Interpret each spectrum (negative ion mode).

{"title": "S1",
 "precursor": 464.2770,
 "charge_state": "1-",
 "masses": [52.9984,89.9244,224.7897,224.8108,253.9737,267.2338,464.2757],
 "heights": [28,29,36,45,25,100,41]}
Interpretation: Tentatively the lipid LPE 17:1 (C22H44NO7P, [M-H]-). Some main peaks are unassigned, so the spectrum may be mixed. It comes off at 3.4 min. Collision energy 40.

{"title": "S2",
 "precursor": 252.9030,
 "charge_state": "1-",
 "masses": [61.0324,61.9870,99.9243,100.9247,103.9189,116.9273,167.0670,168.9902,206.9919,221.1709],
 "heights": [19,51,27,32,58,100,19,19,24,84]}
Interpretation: Likely inorganic or metal-containing ion. The spectrum may be mixed. It comes off at 3.4 min. Collision energy 40.

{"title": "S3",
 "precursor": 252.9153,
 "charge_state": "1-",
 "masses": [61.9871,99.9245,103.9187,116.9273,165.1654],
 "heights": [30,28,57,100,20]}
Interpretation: Likely inorganic or metal-containing ion. The spectrum may be mixed. It comes off at 3.4 min. Collision energy 40.

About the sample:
Organism or sample type: Edwardsiella tarda
Instrument: Agilent 6470A
Preparation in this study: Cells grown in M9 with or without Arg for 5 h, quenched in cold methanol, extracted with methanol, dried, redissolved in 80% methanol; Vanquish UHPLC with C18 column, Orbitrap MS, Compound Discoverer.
Sample metadata: strain: ATCC 15947; time: 5 h; material: Bacterial cells; treatment: exogenous L-arginine; medium: M9 minimal medium
Project: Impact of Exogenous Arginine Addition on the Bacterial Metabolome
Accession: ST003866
